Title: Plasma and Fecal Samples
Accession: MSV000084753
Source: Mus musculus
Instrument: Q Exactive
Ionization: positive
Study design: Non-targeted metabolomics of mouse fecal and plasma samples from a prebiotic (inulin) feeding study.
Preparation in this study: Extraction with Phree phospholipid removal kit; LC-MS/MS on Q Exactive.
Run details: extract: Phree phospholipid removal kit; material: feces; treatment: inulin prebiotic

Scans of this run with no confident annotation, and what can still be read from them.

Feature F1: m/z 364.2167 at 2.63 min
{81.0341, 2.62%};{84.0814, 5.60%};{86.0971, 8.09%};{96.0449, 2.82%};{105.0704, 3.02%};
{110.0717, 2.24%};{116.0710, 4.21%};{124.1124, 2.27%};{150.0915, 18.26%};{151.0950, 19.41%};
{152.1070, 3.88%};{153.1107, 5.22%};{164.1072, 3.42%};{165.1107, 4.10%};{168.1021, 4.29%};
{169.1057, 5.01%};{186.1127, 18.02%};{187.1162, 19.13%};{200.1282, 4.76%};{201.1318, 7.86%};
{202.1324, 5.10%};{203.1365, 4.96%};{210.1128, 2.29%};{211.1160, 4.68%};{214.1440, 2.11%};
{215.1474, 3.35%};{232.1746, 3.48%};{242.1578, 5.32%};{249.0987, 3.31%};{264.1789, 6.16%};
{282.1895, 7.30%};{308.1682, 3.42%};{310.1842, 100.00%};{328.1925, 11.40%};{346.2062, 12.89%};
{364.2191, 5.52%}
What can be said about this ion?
Losses from the precursor: H2O to 346.2062. Small ions: 86.0971 C5H12N+, 84.0814 C5H10N+.

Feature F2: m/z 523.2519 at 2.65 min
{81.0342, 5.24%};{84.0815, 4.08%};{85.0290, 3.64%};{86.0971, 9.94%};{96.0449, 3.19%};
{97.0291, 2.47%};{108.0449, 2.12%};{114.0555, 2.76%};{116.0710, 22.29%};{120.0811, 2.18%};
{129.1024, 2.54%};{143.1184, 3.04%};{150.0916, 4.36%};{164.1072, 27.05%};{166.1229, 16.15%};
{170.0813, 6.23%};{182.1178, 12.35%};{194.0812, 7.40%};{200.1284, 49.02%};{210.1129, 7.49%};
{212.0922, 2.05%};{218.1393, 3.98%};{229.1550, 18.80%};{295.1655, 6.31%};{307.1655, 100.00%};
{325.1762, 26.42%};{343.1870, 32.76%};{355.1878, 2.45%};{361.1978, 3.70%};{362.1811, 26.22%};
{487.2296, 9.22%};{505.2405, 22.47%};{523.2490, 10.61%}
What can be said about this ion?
Losses from the precursor: H2O to 505.2405. Small ions: 116.0710 C5H10NO2+, 86.0971 C5H12N+, 81.0342 C5H5O+.

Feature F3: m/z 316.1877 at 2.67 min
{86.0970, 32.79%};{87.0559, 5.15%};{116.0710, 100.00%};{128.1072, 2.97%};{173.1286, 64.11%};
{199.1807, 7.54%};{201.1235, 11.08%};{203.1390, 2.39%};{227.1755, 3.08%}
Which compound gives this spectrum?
Ion C14H26N3O5+, likely [M+H]+ of C14H25N3O5; structure open. A better scan would help confirm this. Estimated probability 0.81.
Possible structures for C14H25N3O5 [M+H]+ (probability): Thr-Val-Pro, CC(C)C(NC(=O)C(N)C(C)O)C(=O)N1CCCC1C(=O)O, p=0.23 | Val-Thr-Pro, CC(C)C(N)C(=O)NC(C(=O)N1CCCC1C(=O)O)C(C)O, p=0.04 | Leu-Ser-Pro, CC(C)CC(N)C(=O)NC(CO)C(=O)N1CCCC1C(=O)O, p=0.03 | Ser-Leu-Pro, CC(C)CC(NC(=O)C(N)CO)C(=O)N1CCCC1C(=O)O, p=0.03 | not listed, p=0.67
Peak assignments: 201.1235 = C9H17N2O3+ | 199.1807 = C11H23N2O+ | 173.1286 = C8H17N2O2+ | 116.0710 = C5H10NO2+ | 87.0559 = C3H7N2O+ | 86.0970 = C5H12N+

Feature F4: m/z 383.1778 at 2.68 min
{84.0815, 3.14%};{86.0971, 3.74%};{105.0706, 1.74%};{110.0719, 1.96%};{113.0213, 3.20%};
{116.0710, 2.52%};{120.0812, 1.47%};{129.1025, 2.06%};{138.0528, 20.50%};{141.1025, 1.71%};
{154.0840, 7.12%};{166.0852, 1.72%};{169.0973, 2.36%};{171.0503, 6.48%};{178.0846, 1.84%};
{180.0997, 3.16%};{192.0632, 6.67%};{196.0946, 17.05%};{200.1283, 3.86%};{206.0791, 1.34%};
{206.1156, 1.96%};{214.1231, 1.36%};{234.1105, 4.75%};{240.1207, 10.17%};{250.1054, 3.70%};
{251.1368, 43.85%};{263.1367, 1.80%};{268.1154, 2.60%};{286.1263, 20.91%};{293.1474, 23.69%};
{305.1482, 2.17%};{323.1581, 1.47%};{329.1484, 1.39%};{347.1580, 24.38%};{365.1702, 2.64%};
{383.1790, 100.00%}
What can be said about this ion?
Ion C16H28N2NaO7+, likely [M+Na]+ of C16H28N2O7; structure open. Estimated probability 0.88.
Peak assignments: 383.1790 = C16H28N2NaO7+ (precursor) | 365.1702 = C16H26N2NaO6+ | 305.1482 = C14H22N2NaO4+ | 293.1474 = C13H22N2NaO4+ | 286.1263 = C11H21NNaO6+ | 268.1154 = C11H19NNaO5+ | 263.1367 = C12H20N2NaO3+ | 251.1368 = C11H20N2NaO3+ | 250.1054 = C11H17NNaO4+ | 240.1207 = C10H19NNaO4+ | 234.1105 = C11H17NNaO3+ | 206.1156 = C10H17NNaO2+ | 200.1283 = C10H18NO3+ | 196.0946 = C8H15NNaO3+ | 192.0632 = C8H11NNaO3+ | 180.0997 = C8H15NNaO2+ | 178.0846 = C8H13NNaO2+ | 171.0503 = C4H11O7+ | 169.0973 = C8H13N2O2+ | 154.0840 = C6H13NNaO2+ | 138.0528 = C5H9NNaO2+ | 129.1025 = C6H13N2O+ | 116.0710 = C5H10NO2+ | 113.0213 = C3H6NaO3+ | 86.0971 = C5H12N+ | 84.0815 = C5H10N+

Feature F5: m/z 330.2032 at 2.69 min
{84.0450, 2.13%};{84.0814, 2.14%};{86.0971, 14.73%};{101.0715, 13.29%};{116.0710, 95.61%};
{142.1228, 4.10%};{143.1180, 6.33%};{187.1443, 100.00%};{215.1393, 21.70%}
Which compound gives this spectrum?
Ion C15H28N3O5+, likely [M+H]+ of C15H27N3O5; structure open. Estimated probability 0.99.
Possible structures for C15H27N3O5 [M+H]+ (probability): Thr-Ile-Pro, CCC(C)C(NC(=O)C(N)C(C)O)C(=O)N1CCCC1C(=O)O, p=0.17 | Thr-Leu-Pro, CC(C)CC(NC(=O)C(N)C(C)O)C(=O)N1CCCC1C(=O)O, p=0.09 | not listed, p=0.74
Peak assignments: 215.1393 = C10H19N2O3+ | 187.1443 = C9H19N2O2+ | 143.1180 = C7H15N2O+ | 142.1228 = C8H16NO+ | 116.0710 = C5H10NO2+ | 101.0715 = C4H9N2O+ | 86.0971 = C5H12N+

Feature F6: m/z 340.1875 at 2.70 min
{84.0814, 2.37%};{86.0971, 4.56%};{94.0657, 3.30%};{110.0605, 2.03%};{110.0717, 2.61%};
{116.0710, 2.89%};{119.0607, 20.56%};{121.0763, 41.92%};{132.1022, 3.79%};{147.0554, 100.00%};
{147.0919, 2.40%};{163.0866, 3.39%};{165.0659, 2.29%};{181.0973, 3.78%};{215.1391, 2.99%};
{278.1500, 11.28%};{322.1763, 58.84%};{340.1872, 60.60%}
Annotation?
Ion C16H26N3O5+, likely [M+H]+ of C16H25N3O5; structure open. Class: Carboxylic acids and derivatives. Estimated probability 0.87.
Peak assignments: 340.1872 = C16H26N3O5+ (precursor) | 322.1763 = C16H24N3O4+ | 278.1500 = C14H20N3O3+ | 147.0554 = C8H7N2O+ | 121.0763 = C7H9N2+ | 119.0607 = C7H7N2+ | 86.0971 = C5H12N+

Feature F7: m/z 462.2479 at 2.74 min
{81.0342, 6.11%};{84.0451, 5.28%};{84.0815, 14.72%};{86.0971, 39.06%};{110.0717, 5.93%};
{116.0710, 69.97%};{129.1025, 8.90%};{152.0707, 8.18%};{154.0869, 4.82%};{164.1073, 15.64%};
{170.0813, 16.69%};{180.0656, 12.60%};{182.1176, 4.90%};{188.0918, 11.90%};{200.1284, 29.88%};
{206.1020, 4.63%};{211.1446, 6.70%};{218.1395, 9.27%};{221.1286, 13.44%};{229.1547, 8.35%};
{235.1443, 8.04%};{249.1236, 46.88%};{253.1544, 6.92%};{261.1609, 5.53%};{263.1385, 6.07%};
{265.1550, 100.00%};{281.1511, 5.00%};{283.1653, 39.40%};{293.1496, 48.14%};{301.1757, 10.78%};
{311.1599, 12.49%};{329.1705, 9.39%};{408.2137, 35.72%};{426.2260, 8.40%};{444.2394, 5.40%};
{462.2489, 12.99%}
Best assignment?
Small ions: 129.1025 C6H13N2O+, 116.0710 C5H10NO2+, 86.0971 C5H12N+, 84.0815 C5H10N+, 84.0451 C4H6NO+, 81.0342 C5H5O+. Often a marker: 86.0971 (leucine or isoleucine immonium); isomers are possible.

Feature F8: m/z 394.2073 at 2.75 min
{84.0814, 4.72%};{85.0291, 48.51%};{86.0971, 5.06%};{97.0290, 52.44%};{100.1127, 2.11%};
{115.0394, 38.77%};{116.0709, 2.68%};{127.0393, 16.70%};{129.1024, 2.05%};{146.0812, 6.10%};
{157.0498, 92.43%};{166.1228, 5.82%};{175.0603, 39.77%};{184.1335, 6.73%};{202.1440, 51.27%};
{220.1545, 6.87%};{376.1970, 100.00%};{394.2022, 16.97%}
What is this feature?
Losses from the precursor: H2O to 376.1970. Small ions: 146.0812 C6H12NO3+, 127.0393 C6H7O3+, 115.0394 C5H7O3+, 97.0290 C5H5O2+, 86.0971 C5H12N+, 85.0291 C4H5O2+.

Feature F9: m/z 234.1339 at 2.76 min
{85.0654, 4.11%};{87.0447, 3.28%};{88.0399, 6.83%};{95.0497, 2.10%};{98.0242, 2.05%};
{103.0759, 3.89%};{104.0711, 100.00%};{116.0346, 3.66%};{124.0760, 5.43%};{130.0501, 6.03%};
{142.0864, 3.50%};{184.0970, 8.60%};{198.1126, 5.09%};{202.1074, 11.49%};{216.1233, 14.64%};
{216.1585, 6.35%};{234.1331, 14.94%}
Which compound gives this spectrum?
Tentatively Methyl pantothenate, COC(=O)CCNC(=O)C(O)C(C)(C)CO (C10H19NO5, [M+H]+). Estimated probability 0.64.
Possible structures for C10H19NO5 [M+H]+ (probability): Methyl pantothenate, COC(=O)CCNC(=O)C(O)C(C)(C)CO, p=0.64 | not listed, p=0.36
Peak assignments: 234.1331 = C10H20NO5+ (precursor) | 216.1233 = C10H18NO4+ | 202.1074 = C9H16NO4+ | 198.1126 = C10H16NO3+ | 184.0970 = C9H14NO3+ | 130.0501 = C5H8NO3+ | 124.0760 = C7H10NO+ | 104.0711 = C4H10NO2+ | 88.0399 = C3H6NO2+ | 85.0654 = C5H9O+

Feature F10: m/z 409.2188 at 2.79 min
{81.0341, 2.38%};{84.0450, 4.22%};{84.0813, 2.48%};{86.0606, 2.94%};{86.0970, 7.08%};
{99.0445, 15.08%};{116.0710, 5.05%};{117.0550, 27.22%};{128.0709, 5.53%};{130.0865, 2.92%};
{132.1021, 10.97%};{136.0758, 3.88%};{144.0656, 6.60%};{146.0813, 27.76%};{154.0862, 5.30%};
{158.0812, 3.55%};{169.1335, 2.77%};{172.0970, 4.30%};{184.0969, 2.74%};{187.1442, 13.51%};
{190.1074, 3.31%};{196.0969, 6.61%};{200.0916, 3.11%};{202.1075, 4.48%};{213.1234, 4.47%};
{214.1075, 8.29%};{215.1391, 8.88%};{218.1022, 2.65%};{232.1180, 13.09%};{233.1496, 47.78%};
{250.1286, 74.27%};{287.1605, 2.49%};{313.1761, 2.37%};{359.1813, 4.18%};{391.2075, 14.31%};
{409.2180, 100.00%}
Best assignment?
Ion C17H33N2O9+, likely [M+H]+ of C17H32N2O9; structure open. Estimated probability 0.87.
Peak assignments: 409.2180 = C17H33N2O9+ (precursor) | 391.2075 = C17H31N2O8+ | 359.1813 = C16H27N2O7+ | 250.1286 = C10H20NO6+ | 233.1496 = C10H21N2O4+ | 232.1180 = C10H18NO5+ | 215.1391 = C10H19N2O3+ | 214.1075 = C10H16NO4+ | 213.1234 = C10H17N2O3+ | 202.1075 = C9H16NO4+ | 200.0916 = C9H14NO4+ | 196.0969 = C10H14NO3+ | 190.1074 = C8H16NO4+ | 187.1442 = C9H19N2O2+ | 172.0970 = C8H14NO3+ | 158.0812 = C7H12NO3+ | 154.0862 = C8H12NO2+ | 146.0813 = C6H12NO3+ | 144.0656 = C6H10NO3+ | 136.0758 = C8H10NO+ | 132.1021 = C6H14NO2+ | 128.0709 = C6H10NO2+ | 117.0550 = C5H9O3+ | 116.0710 = C5H10NO2+ | 99.0445 = C5H7O2+ | 86.0970 = C5H12N+ | 84.0450 = C4H6NO+

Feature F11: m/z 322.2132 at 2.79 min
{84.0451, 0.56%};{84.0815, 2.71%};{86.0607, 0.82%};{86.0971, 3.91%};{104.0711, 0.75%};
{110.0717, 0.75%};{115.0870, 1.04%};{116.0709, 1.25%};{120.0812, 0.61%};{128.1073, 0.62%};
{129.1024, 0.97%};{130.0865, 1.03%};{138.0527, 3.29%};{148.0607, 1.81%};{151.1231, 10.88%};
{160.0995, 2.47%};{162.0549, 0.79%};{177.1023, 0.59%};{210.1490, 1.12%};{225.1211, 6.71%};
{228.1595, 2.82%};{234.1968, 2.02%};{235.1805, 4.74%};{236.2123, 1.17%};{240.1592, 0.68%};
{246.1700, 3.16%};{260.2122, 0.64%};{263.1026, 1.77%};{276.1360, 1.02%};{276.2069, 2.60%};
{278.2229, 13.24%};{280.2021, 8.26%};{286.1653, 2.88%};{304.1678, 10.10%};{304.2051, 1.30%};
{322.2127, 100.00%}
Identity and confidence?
Best ion formula, uncertain: C17H28N3O3+. A better scan would help confirm this. Estimated probability 0.75.
Possible structures for C17H27N3O3 [M+H]+ (probability): CC(=O)NC(CCCCNCCCCc1cccnc1)C(=O)O (in silico), p=0.10 | not listed, p=0.90
Peak assignments: 322.2127 = C17H28N3O3+ (precursor) | 280.2021 = C15H26N3O2+ | 278.2229 = C16H28N3O+ | 276.2069 = C16H26N3O+ | 260.2122 = C16H26N3+ | 240.1592 = C13H22NO3+ | 236.2123 = C14H26N3+ | 235.1805 = C14H23N2O+ | 234.1968 = C14H24N3+ | 228.1595 = C12H22NO3+ | 210.1490 = C12H20NO2+ | 177.1023 = C10H13N2O+ | 162.0549 = C9H8NO2+ | 160.0995 = C10H12N2+• | 151.1231 = C9H15N2+ | 130.0865 = C6H12NO2+ | 129.1024 = C6H13N2O+ | 128.1073 = C7H14NO+ | 120.0812 = C8H10N+ | 116.0709 = C5H10NO2+ | 115.0870 = C5H11N2O+ | 110.0717 = C5H8N3+ | 104.0711 = C4H10NO2+ | 86.0971 = C5H12N+ | 86.0607 = C4H8NO+ | 84.0815 = C5H10N+ | 84.0451 = C4H6NO+

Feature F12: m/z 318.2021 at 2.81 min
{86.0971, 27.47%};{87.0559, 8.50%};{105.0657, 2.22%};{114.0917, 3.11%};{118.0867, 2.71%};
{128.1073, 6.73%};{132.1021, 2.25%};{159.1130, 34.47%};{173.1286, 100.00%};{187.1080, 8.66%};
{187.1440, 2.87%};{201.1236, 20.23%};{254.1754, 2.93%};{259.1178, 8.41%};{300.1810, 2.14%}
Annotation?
Tentatively Ser-Val-Leu, CC(C)CC(NC(=O)C(NC(=O)C(N)CO)C(C)C)C(=O)O or a related isomer (C14H27N3O5, [M+H]+). Class: Carboxylic acids and derivatives. Estimated probability 0.51.
Possible structures for C14H27N3O5 [M+H]+ (probability): Ser-Val-Ile, CCC(C)C(NC(=O)C(NC(=O)C(N)CO)C(C)C)C(=O)O, p=0.20 | Ser-Val-Leu, CC(C)CC(NC(=O)C(NC(=O)C(N)CO)C(C)C)C(=O)O, p=0.15 | Ser-Leu-Val, CC(C)CC(NC(=O)C(N)CO)C(=O)NC(C(=O)O)C(C)C, p=0.07 | not listed, p=0.58
Peak assignments: 201.1236 = C9H17N2O3+ | 187.1080 = C8H15N2O3+ | 173.1286 = C8H17N2O2+ | 159.1130 = C7H15N2O2+ | 128.1073 = C7H14NO+ | 87.0559 = C3H7N2O+ | 86.0971 = C5H12N+

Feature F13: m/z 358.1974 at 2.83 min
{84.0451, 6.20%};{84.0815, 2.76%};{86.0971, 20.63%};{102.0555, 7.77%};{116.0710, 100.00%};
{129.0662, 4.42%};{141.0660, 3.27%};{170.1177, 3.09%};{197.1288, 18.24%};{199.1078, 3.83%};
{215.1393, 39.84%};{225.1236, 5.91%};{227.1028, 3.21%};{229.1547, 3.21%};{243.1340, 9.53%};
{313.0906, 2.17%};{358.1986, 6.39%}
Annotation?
Tentatively Glu-Leu-Pro, CC(C)CC(NC(=O)C(N)CCC(=O)O)C(=O)N1CCCC1C(=O)O or a related isomer (C16H27N3O6, [M+H]+). Class: Carboxylic acids and derivatives. Estimated probability 0.51.
Possible structures for C16H27N3O6 [M+H]+ (probability): Glu-Leu-Pro, CC(C)CC(NC(=O)C(N)CCC(=O)O)C(=O)N1CCCC1C(=O)O, p=0.27 | Glu-Ile-Pro, CCC(C)C(NC(=O)C(N)CCC(=O)O)C(=O)N1CCCC1C(=O)O, p=0.12 | not listed, p=0.61
Peak assignments: 358.1986 = C16H28N3O6+ (precursor) | 243.1340 = C11H19N2O4+ | 225.1236 = C11H17N2O3+ | 215.1393 = C10H19N2O3+ | 197.1288 = C10H17N2O2+ | 129.0662 = C5H9N2O2+ | 116.0710 = C5H10NO2+ | 102.0555 = C4H8NO2+ | 86.0971 = C5H12N+ | 84.0451 = C4H6NO+

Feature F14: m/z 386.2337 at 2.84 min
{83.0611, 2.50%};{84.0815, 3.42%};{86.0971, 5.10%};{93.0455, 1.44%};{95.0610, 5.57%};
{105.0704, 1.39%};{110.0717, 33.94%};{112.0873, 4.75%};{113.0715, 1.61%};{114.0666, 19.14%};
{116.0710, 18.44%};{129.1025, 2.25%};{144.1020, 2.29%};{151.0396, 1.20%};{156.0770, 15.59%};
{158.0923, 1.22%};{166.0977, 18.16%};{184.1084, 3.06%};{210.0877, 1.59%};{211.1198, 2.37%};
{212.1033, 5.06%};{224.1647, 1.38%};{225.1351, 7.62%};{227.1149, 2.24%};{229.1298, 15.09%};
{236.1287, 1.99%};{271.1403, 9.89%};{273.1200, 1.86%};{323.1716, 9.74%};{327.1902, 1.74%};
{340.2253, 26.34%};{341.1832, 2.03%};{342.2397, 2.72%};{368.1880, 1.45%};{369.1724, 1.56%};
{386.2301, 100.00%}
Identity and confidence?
Small ions: 166.0977 C8H12N3O+, 156.0770 C6H10N3O2+, 129.1025 C6H13N2O+, 116.0710 C5H10NO2+, 112.0873 C5H10N3+, 95.0610 C5H7N2+, 86.0971 C5H12N+, 84.0815 C5H10N+, 83.0611 C4H7N2+. Often a marker: 86.0971 (leucine or isoleucine immonium); isomers are possible.

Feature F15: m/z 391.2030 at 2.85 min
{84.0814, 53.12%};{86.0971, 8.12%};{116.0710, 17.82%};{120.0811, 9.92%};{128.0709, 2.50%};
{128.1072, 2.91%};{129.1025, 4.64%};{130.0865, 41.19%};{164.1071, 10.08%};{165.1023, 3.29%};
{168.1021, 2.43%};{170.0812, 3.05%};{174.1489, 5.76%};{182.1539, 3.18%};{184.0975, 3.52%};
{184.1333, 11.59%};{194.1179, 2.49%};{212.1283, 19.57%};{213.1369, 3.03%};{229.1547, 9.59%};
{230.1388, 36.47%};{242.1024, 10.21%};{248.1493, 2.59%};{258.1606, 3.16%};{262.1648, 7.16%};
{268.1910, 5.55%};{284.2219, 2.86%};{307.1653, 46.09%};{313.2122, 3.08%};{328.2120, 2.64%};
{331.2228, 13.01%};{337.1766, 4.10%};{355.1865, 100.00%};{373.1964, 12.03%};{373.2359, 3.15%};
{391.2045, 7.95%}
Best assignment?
Small ions: 130.0865 C6H12NO2+, 120.0811 C8H10N+, 116.0710 C5H10NO2+, 86.0971 C5H12N+, 84.0814 C5H10N+. Often a marker: 84.0814 (lysine or pipecolate immonium); isomers are possible.

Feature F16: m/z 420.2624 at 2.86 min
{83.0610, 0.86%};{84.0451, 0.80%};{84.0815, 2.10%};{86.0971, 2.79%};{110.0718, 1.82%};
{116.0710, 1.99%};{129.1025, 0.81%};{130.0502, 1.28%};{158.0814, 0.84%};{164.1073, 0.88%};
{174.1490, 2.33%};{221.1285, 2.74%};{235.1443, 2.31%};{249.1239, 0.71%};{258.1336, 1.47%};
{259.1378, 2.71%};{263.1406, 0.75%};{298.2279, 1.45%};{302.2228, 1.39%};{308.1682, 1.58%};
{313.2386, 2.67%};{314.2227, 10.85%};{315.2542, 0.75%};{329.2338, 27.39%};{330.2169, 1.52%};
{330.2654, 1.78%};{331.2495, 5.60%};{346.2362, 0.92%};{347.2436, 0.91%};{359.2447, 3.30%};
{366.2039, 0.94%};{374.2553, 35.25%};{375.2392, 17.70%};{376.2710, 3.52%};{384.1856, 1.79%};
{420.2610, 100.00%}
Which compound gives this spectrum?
Small ions: 116.0710 C5H10NO2+, 86.0971 C5H12N+, 84.0815 C5H10N+.
